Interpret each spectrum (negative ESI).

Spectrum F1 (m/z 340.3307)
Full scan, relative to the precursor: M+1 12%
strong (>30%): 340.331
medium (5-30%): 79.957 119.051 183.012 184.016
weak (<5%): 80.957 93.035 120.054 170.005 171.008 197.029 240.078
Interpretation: Tentative composition C22H43O2-. The selected precursor is its M+1 isotope peak. RT 43 s. CE 77.

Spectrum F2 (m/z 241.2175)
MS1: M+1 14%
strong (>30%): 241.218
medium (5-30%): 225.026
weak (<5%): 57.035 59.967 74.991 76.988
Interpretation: Tentative composition C15H29O2-. RT 45 s. CE 77.

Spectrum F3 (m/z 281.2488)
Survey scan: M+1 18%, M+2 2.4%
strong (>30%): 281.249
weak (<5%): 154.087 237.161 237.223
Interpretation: Tentative composition C18H33O2-. May be an in-source fragment. RT 43 s. CE 77.

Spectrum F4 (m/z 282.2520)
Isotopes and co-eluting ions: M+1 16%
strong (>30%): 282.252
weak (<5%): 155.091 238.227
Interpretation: Ion formula C18H33O2-; adduct and structure open. The selected precursor is its M+1 isotope peak. RT 44 s. CE 77.

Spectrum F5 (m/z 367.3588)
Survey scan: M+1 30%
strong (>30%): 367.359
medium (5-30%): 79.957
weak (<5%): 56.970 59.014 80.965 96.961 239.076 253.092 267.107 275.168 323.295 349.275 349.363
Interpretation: Tentative composition C24H47O2-. RT 46 s. CE 77.

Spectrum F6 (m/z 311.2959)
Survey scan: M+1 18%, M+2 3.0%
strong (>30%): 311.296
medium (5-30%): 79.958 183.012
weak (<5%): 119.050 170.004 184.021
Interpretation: Ion C20H39O2-, likely [M-H]- of C20H40O2; structure open. RT 43 s. CE 77.

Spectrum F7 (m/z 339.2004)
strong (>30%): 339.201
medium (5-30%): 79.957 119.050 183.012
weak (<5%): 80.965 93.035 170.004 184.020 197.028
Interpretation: Probably not a sample metabolite as such: calcium adduct ion, CaC13H35N2O3S-. The spectrum may be mixed. RT 43 s. CE 77.

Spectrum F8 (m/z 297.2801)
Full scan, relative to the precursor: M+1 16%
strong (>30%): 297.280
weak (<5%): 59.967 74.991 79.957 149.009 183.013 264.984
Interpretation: Ion formula C19H37O2-; adduct and structure open. This scan alone may not settle the call. RT 43 s. CE 77.

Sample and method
Acquired on: Thermo Orbitrap Exploris 240
Preparation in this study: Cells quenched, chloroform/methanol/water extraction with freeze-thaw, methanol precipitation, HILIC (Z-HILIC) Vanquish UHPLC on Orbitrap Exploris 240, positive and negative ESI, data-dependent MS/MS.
Run type: pooled QC
This injection: material: Bacterial cells
Study: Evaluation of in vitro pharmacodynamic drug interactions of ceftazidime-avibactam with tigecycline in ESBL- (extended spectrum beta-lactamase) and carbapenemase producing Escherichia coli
